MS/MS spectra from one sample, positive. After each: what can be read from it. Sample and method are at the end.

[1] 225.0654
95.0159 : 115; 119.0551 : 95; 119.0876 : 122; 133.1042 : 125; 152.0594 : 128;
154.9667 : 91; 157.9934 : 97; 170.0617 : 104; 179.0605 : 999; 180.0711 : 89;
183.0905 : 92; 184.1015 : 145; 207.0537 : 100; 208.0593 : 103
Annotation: [M+H]+ of C13H8N2O2; best candidate, uncertain: phenazine-1-carboxylic acid, O=C(O)c1cccc2nc3ccccc3nc12. RT 3.7 min.
Candidates for C13H8N2O2 [M+H]+, with the chance of each: 0.57 phenazine-1-carboxylic acid, O=C(O)c1cccc2nc3ccccc3nc12; 0.43 not listed
Peak assignments: 179.0605: C12H7N2+; 207.0537: C13H7N2O+

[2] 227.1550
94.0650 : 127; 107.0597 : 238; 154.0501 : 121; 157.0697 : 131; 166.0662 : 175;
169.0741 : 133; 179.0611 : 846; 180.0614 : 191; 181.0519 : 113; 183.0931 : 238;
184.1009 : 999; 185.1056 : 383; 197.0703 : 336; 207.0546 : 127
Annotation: The ion is C15H19N2+. A better scan would help confirm this. Some main peaks are unassigned, so the spectrum may be mixed. RT 3.8 min.

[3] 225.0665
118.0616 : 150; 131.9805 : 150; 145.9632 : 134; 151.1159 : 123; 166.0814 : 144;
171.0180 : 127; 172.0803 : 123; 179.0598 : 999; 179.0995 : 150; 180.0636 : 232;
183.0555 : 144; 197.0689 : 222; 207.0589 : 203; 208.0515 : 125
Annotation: [M+H]+ of C13H8N2O2; best candidate, uncertain: phenazine-1-carboxylic acid, O=C(O)c1cccc2nc3ccccc3nc12. Some main peaks are unassigned, so the spectrum may be mixed. RT 3.9 min.

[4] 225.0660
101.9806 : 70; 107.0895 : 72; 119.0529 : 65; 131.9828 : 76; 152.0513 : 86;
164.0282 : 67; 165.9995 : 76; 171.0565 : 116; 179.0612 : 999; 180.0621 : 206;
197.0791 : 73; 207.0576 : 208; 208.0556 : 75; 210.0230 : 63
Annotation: [M+H]+ of C13H8N2O2; best candidate, uncertain: phenazine-1-carboxylic acid, O=C(O)c1cccc2nc3ccccc3nc12. Class: Diazanaphthalenes. RT 4.0 min.
Candidates for C13H8N2O2 [M+H]+, with the chance of each: 0.57 phenazine-1-carboxylic acid, O=C(O)c1cccc2nc3ccccc3nc12; 0.43 not listed
Peak assignments: 179.0612: C12H7N2+

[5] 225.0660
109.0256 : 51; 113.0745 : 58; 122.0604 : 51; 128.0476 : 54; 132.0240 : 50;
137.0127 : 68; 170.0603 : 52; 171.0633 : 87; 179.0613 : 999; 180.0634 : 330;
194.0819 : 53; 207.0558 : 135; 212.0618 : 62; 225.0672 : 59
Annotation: Best structure, with high confidence: phenazine-1-carboxylic acid, O=C(O)c1cccc2nc3ccccc3nc12 (C13H8N2O2, [M+H]+). Class: Diazanaphthalenes. A better scan would help confirm this. RT 4.3 min.
Candidates for C13H8N2O2 [M+H]+, with the chance of each: 0.90 phenazine-1-carboxylic acid, O=C(O)c1cccc2nc3ccccc3nc12; 0.10 not listed
Peak assignments: 170.0603: C11H8NO+; 179.0613: C12H7N2+; 207.0558: C13H7N2O+; 225.0672: C13H9N2O2+ (precursor)

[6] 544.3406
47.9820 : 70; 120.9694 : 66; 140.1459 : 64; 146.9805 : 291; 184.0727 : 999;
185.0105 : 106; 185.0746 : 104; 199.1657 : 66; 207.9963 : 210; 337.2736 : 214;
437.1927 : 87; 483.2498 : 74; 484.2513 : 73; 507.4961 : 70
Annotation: C28H51NO7P+; most likely C28H50NO7P as [M+H]+. No structure assigned. Class: Glycerophospholipids. RT 5.9 min.
Peak assignments: 120.9694: C2H2O4P+; 184.0727: C5H15NO4P+; 337.2736: C21H37O3+

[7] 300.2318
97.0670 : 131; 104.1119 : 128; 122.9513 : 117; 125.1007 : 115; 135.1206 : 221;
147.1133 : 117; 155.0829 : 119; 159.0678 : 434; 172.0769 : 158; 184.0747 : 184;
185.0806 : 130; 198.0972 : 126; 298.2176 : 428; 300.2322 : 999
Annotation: Not annotated. RT 6.5 min.

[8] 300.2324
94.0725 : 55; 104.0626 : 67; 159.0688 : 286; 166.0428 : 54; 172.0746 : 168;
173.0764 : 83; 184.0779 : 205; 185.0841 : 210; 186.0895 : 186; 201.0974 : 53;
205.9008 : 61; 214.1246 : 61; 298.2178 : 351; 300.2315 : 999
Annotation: The ion is C20H30NO+. RT 6.6 min.

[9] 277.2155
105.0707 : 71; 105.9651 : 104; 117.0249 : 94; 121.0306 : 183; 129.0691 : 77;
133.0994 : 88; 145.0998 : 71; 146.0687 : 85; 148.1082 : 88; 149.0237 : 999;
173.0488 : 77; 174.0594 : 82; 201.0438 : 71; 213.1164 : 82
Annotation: Tentative composition C18H29O2+. Some main peaks are unassigned, so the spectrum may be mixed. RT 6.6 min.

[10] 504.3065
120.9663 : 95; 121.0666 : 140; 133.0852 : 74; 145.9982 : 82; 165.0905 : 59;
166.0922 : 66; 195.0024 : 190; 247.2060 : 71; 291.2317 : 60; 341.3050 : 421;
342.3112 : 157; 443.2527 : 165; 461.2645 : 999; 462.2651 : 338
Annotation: Likely the lipid LPE 18:0 (C23H48NO7P, [M+Na]+). RT 6.8 min.
Peak assignments: 133.0852: C6H13O3+; 145.9982: C2H6NNaO3P+; 165.0905: C10H13O2+; 195.0024: C3H9NaO6P+; 247.2060: C17H27O+; 341.3050: C21H41O3+; 443.2527: C21H41NaO6P+; 461.2645: C21H43NaO7P+

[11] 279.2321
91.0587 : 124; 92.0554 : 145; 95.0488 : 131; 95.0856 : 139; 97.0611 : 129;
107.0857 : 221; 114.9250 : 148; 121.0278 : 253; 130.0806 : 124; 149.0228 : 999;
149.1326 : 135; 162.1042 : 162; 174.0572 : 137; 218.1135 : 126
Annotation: Tentative composition C18H31O2+. Some main peaks are unassigned, so the spectrum may be mixed. RT 6.9 min.

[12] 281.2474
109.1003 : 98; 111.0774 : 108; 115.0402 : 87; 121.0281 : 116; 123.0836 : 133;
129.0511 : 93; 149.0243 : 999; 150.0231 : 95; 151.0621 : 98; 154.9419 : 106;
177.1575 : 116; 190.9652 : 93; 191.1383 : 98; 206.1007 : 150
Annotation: Tentative composition C18H33O2+. Some main peaks are unassigned, so the spectrum may be mixed. RT 7.1 min.

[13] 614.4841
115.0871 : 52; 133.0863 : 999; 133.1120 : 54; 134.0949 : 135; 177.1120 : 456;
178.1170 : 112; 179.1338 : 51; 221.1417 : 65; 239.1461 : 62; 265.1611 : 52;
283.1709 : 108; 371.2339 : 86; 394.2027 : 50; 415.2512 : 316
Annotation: C31H68NO10+; most likely C31H64O10 as [M+NH4]+. No structure assigned. Class: Organooxygen compounds. RT 7.1 min.
Candidates for C31H64O10 [M+NH4]+, with the chance of each: 0.20 CCCCCCCCCCCCCOCCOCCOCCOCCOCCOCCOCCOCCOCCO; 0.03 CC(C)CCCCCCCCCCOCCOCCOCCOCCOCCOCCOCCOCCOCCO; 0.77 not listed
Peak assignments: 133.0863: C6H13O3+; 177.1120: C8H17O4+; 415.2512: C18H39O10+

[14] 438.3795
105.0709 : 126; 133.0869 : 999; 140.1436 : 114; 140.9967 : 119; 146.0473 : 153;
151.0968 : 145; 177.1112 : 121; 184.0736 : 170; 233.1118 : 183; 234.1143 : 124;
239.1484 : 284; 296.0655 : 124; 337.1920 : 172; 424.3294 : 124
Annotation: Tentative composition C23H52NO6+. RT 7.2 min.

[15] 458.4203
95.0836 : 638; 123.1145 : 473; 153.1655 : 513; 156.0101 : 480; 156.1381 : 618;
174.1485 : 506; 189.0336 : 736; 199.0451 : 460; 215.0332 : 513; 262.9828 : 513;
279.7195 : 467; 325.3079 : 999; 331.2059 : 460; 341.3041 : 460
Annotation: Tentative composition C27H56NO4+. RT 7.5 min.

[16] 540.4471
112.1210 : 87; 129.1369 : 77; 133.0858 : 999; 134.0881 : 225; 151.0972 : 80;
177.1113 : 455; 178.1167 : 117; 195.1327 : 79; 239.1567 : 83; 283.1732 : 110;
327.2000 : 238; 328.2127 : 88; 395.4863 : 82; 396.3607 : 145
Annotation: C28H62NO8+; most likely C28H58O8 as [M+NH4]+. No structure assigned. RT 7.5 min.
Candidates for C28H58O8 [M+NH4]+, with the chance of each: 0.38 CCCCCCCCCCCCCCOCCOCCOCCOCCOCCOCCOCCO; 0.62 not listed
Peak assignments: 151.0972: C6H15O4+; 283.1732: C12H27O7+; 327.2000: C14H31O8+

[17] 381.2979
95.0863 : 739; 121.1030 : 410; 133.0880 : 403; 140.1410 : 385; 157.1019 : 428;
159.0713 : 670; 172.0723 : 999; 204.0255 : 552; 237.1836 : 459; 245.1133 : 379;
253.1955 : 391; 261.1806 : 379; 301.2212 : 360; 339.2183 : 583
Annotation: Fragments with one fitting formula: 157.1019 C12H13+, 95.0863 C7H11+. RT 8.2 min.

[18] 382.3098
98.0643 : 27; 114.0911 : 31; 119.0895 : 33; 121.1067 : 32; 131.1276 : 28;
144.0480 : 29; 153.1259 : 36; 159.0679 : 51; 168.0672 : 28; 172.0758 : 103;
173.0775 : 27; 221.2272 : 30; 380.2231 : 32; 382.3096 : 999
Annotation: Unassigned. RT 8.3 min.

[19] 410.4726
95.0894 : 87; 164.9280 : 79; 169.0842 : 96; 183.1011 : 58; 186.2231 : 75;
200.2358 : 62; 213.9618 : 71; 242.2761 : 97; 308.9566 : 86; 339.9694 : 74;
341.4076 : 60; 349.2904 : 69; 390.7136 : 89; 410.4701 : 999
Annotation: Tentative composition C28H60N+. RT 8.6 min.

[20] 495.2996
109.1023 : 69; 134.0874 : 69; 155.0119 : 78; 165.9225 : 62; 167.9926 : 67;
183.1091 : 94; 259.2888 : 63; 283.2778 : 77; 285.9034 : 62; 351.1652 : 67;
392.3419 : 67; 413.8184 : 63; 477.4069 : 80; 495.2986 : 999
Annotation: Tentative composition C29H45NaO3P+. This ion alone may not settle the call. RT 8.9 min.

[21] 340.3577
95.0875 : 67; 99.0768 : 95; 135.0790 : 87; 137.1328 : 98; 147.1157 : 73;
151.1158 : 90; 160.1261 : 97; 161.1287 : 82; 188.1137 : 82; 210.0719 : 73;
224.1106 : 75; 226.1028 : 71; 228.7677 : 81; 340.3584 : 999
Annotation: Tentative composition C22H46NO+. A better scan would help confirm this. RT 9.4 min.

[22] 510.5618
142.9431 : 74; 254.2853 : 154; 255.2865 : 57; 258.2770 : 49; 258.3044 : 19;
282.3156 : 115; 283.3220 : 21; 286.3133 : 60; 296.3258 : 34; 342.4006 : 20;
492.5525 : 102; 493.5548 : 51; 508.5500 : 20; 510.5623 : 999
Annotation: Tentative composition C34H72NO+. RT 9.4 min.

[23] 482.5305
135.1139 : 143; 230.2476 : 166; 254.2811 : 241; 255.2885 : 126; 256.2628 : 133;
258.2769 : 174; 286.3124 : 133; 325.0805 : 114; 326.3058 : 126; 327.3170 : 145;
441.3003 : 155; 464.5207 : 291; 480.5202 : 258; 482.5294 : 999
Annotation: The ion is C32H68NO+. A better scan would help confirm this. RT 9.4 min.

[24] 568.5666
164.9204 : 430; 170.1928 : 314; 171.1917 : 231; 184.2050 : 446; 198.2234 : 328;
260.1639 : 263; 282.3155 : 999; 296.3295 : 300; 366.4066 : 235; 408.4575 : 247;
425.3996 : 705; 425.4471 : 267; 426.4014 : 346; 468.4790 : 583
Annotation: Tentative composition C36H74NO3+. RT 9.5 min.

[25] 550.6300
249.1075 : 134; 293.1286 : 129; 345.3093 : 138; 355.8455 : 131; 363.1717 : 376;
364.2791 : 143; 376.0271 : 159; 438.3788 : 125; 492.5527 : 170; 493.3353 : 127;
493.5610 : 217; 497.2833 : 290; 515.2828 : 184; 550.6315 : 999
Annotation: Tentative composition C38H80N+. A better scan would help confirm this. Some main peaks are unassigned, so the spectrum may be mixed. RT 9.7 min.

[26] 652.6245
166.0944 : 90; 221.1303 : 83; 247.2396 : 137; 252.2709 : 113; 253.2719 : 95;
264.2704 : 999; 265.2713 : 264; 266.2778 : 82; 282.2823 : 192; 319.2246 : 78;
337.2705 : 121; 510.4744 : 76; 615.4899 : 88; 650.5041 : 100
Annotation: The ion is C41H82NO4+. A better scan would help confirm this. RT 9.8 min.

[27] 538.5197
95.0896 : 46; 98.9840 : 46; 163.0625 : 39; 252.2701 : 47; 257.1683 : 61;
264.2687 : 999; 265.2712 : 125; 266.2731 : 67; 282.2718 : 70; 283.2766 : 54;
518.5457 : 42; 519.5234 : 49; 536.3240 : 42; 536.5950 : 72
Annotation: A weak lead: Cer 34:1;O2, C34H67NO3, [M+H]+. RT 9.8 min.
Peak assignments: 264.2687: C18H34N+

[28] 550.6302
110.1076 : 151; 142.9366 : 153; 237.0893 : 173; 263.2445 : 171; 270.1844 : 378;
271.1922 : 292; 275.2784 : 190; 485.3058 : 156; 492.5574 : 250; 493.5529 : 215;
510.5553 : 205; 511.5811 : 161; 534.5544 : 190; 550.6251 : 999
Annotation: Tentative composition C38H80N+. A better scan would help confirm this. Some main peaks are unassigned, so the spectrum may be mixed. RT 10.0 min.

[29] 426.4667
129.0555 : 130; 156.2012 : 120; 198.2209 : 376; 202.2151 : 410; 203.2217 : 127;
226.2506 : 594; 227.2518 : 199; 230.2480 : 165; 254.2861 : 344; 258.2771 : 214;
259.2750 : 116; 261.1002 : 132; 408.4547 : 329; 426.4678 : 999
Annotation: Tentative composition C28H60NO+. RT 10.0 min.

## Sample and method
Organism listed for the study: Pseudomonas aeruginosa group
Acquired on: maXis
Study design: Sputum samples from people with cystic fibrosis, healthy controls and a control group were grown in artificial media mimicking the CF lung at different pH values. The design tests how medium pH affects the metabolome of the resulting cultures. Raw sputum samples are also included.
Setting: pH 6
Health: cystic fibrosis
Material: sputum culture in artificial CF medium
Title: WinCF pH Experiments
Accession: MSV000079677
